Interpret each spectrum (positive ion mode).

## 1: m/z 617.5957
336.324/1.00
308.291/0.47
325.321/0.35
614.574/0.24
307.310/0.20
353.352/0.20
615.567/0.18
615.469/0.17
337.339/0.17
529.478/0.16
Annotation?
No annotation. Retention 11.2 min.

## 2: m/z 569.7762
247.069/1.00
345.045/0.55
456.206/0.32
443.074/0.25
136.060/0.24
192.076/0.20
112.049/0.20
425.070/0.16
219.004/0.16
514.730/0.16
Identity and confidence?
Unassigned. Retention 2.8 min.

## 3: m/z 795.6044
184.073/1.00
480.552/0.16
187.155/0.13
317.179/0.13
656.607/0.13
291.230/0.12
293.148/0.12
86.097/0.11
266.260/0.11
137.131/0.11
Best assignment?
Fragments with one fitting formula: 86.097 C5H12N+. Retention 12.6 min.

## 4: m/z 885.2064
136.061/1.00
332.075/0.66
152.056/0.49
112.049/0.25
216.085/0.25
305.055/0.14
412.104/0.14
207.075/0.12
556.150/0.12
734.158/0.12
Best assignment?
Best ion formula, uncertain: C30H39N12O16P2+. Likely class: Pyrimidine nucleotides. Retention 2.7 min.
Possible structures for C30H38N12O16P2 [M+H]+ (probability): 0.20 Cc1cn(C2CC(OP(=O)(O)OCC3OC(n4cnc5c(N)ncnc54)CC3OP(=O)(O)OCC3OC(n4cnc5c(=O)[nH]c(N)nc54)CC3O)C(CO)O2)c(=O)[nH]c1=O; 0.12 Cc1cn(C2CC(O)C(COP(=O)(O)OC3CC(n4cnc5c(=O)[nH]c(N)nc54)OC3COP(=O)(O)OC3CC(n4cnc5c(N)ncnc54)OC3CO)O2)c(=O)[nH]c1=O; 0.11 Cc1cn(C2CC(OP(=O)(O)OCC3OC(n4cnc5c(=O)[nH]c(N)nc54)CC3OP(=O)(O)OCC3OC(n4cnc5c(N)ncnc54)CC3O)C(CO)O2)c(=O)[nH]c1=O; 0.06 Cc1cn(C2CC(O)C(COP(=O)(O)OC3CC(n4cnc5c(N)ncnc54)OC3COP(=O)(O)OC3CC(n4cnc5c(=O)[nH]c(N)nc54)OC3CO)O2)c(=O)[nH]c1=O; 0.05 Cc1cn(C2CC(OP(=O)(O)OCC3OC(n4cnc5c(=O)[nH]c(N)nc54)CC3O)C(COP(=O)(O)OC3CC(n4cnc5c(N)ncnc54)OC3CO)O2)c(=O)[nH]c1=O; 0.46 none of these

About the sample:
Species named by the depositors: Pseudomonas aeruginosa group
Mass spectrometer: maXis
Run details: material: sputum culture in artificial CF medium; health: cystic fibrosis; setting: pH 8.5
Study: WinCF pH Experiments
Accession: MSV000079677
